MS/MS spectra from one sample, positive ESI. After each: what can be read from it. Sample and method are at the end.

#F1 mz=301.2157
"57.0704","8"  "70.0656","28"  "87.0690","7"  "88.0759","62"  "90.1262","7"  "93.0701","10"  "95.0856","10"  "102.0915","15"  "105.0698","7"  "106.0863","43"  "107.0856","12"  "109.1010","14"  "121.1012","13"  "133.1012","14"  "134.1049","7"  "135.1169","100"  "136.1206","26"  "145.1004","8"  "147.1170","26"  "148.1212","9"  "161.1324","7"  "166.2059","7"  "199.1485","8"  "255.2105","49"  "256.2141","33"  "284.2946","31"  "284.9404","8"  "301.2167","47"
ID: Losses from the precursor: CH2O2 to 255.2105. Small ions: 161.1324 C12H17+, 147.1170 C11H15+, 135.1169 C10H15+, 133.1012 C10H13+, 121.1012 C9H13+, 109.1010 C8H13+, 107.0856 C8H11+, 105.0698 C8H9+, 95.0856 C7H11+, 93.0701 C7H9+, 88.0759 C4H10NO+, 70.0656 C4H8N+, 57.0704 C4H9+. Often a marker: 70.0656 (proline immonium); isomers are possible. Elutes at 5.6 min.

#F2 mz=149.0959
"52.9155","3"  "81.0700","5" [C6H9+ loss of C4H4O]  "91.0540","4" [C7H7+ loss of C3H6O]  "93.0699","22" [C7H9+ loss of C3H4O]  "105.0703","5" [C8H9+ loss of C2H4O]  "107.0852","8" [C8H11+ loss of C2H2O]  "108.0446","5"  "121.0285","23"  "121.0654","6" [C8H9O+ loss of C2H4]  "121.1011","15" [C9H13+ loss of CO]  "149.0961","100" [C10H13O+ (precursor)]
ID: Ion formula C10H13O+; adduct and structure open. Elutes at 5.6 min.
Candidates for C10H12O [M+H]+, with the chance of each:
  Mesitaldehyde, Cc1cc(C)c(C=O)c(C)c1: 0.09
  Cuminaldehyde, CC(C)c1ccc(C=O)cc1: 0.03
  2,4,5-trimethylbenzaldehyde, Cc1cc(C)c(C=O)cc1C: 0.03
  none of these: 0.85

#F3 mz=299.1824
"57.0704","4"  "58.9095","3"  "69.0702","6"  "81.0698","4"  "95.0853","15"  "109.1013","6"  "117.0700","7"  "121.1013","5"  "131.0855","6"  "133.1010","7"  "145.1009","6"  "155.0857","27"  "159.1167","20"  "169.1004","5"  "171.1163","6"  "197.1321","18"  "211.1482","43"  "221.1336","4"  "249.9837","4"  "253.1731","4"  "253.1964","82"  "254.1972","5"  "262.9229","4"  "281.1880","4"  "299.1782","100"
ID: Small ions: 171.1163 C13H15+, 159.1167 C12H15+, 155.0857 C12H11+, 145.1009 C11H13+, 133.1010 C10H13+, 131.0855 C10H11+, 121.1013 C9H13+, 117.0700 C9H9+, 109.1013 C8H13+, 95.0853 C7H11+, 69.0702 C5H9+. Elutes at 5.7 min.

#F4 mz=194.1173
"58.0656","19" [C3H8N+]  "71.9521","20"  "107.0490","3" [C7H7O+ loss of C4H9NO]  "111.9683","5"  "112.9665","3"  "112.9785","9"  "129.9790","3"  "130.9890","9"  "135.0439","57" [C8H7O2+ loss of C3H9N]  "136.0473","3"  "148.9768","3"  "194.1174","100" [C11H16NO2+ (precursor)]
ID: Ion C11H16NO2+, likely [M]+ of C11H16NO2; structure open. Elutes at 5.7 min.
Candidates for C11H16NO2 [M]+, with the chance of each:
  (4-carboxyphenyl)methyl-trimethylazanium, C[N+](C)(C)Cc1ccc(C(=O)O)cc1: 0.48
  (3-carboxyphenyl)methyl-trimethylazanium, C[N+](C)(C)Cc1cccc(C(=O)O)c1: 0.03
  none of these: 0.49

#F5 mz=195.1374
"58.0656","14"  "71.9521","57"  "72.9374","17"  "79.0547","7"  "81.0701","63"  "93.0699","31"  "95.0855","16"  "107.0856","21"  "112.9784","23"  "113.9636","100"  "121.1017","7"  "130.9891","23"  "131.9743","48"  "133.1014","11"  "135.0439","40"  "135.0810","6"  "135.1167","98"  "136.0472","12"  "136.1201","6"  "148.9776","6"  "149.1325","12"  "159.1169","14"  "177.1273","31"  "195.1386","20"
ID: Ion C12H19O2+, likely [M+H]+ of C12H18O2; structure open. Elutes at 5.8 min.

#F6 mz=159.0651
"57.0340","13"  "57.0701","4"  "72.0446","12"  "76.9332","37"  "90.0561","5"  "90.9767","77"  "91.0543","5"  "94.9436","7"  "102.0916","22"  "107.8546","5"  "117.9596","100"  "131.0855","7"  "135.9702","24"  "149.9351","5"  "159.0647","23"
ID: Likely inorganic or metal-containing ion. Elutes at 5.8 min.

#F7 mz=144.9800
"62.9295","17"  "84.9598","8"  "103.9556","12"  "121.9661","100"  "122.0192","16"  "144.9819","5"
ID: Likely inorganic or metal-containing ion. Elutes at 5.8 min.

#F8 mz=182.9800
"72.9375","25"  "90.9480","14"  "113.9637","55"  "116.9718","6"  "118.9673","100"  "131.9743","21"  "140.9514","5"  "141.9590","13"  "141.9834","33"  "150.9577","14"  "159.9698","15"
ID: Likely inorganic or metal-containing ion. Elutes at 5.8 min.

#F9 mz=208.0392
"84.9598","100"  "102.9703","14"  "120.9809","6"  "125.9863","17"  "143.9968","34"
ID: Reads as calcium adduct ion (CaC7H10N3O2+). Elutes at 5.8 min.

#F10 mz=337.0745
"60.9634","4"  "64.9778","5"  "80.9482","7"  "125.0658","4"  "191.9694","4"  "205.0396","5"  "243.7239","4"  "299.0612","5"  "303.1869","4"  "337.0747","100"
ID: Likely siloxane background ion. A better scan would help confirm this. Elutes at 5.9 min.

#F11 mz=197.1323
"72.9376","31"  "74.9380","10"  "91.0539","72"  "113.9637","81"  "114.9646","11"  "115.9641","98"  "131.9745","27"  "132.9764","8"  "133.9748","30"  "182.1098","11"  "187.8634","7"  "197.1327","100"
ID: Tentative composition C15H17+. A better scan would help confirm this. Some main peaks are unassigned, so the spectrum may be mixed. Elutes at 5.9 min.

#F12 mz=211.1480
"88.9526","11"  "99.0441","17"  "128.9508","12"  "155.0855","100" [C12H11+ loss of C4H8]  "156.0892","4"  "169.1012","12" [C13H13+ loss of C3H6]  "193.1590","4"  "211.1480","33" [C16H19+ (precursor)]
ID: Ion formula C16H19+; adduct and structure open. A better scan would help confirm this. Elutes at 5.9 min.

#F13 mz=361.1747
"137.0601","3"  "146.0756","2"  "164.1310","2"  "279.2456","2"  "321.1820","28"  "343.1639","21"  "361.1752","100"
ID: Losses from the precursor: H2O to 343.1639. Formula candidates: C19H25N2O5+ (score 0.87, explains 82%); C15H31NaO6P+ (score 0.13, explains 73%). The first would be C19H24N2O5 as [M+H]+. Under C19H25N2O5+: peaks explained: 343.1639 C19H23N2O4+, 137.0601 C8H9O2+. Elutes at 5.9 min.

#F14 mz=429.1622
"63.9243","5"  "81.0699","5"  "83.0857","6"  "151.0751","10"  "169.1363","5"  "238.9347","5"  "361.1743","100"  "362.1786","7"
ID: Small ions: 83.0857 C6H11+, 81.0699 C6H9+. Formula candidates: C26H25N2O2S+ (score 0.22, explains 75%). Elutes at 5.9 min.

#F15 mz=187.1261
"72.0424","8"  "83.0856","36" [C6H11+]  "88.0216","100" [C3H6NS+ loss of C6H13N]  "122.9647","13"  "145.1019","7"  "180.0003","7"  "182.8663","6"  "187.1266","44" [C9H19N2S+ (precursor)]
ID: Tentatively 3-cyclohexyl-1,1-dimethylthiourea, CN(C)C(=S)NC1CCCCC1 or a related isomer (C9H18N2S, [M+H]+). Elutes at 6.0 min.
Candidates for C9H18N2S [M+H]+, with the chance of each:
  3-cyclohexyl-1,1-dimethylthiourea, CN(C)C(=S)NC1CCCCC1: 0.36
  none of these: 0.64

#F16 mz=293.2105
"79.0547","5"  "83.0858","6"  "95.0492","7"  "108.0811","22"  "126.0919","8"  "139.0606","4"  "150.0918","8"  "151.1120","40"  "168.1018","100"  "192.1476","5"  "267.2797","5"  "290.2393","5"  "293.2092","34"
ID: Ion formula C18H29O3+; adduct and structure open. A better scan would help confirm this. Some main peaks are unassigned, so the spectrum may be mixed. Elutes at 6.0 min.

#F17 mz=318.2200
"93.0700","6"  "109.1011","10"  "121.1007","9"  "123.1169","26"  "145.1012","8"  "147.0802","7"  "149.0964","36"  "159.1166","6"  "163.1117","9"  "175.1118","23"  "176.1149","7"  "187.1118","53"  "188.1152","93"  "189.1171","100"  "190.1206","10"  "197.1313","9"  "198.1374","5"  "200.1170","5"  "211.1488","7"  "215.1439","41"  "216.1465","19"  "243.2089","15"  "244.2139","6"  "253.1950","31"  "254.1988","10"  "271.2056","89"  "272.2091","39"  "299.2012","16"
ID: Small ions: 159.1166 C12H15+, 145.1012 C11H13+, 123.1169 C9H15+, 121.1007 C9H13+, 109.1011 C8H13+, 93.0700 C7H9+. Elutes at 6.1 min.

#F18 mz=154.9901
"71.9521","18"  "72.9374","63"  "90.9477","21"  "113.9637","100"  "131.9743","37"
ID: Likely inorganic or metal-containing ion. Elutes at 6.1 min.

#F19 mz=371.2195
"52.9810","25"  "56.9662","20"  "110.9100","23"  "217.1583","24" [C15H21O+]  "235.1687","100" [C15H23O2+]  "371.2164","74" [C21H32NaO4+ (precursor)]
ID: Tentative composition C21H32NaO4+. Elutes at 6.2 min.

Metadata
Sample origin: Rattus norvegicus
Acquired on: Q Exactive
Preparation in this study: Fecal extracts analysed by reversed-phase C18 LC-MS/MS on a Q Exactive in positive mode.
Treatment: prebiotic diet
Material: feces
Setting: chronic disruption of rhythms
Dataset: ONR Primary - Rat - fecal
Keywords: ONR, Stool, metabolomics, sleep, GNPS
Accession: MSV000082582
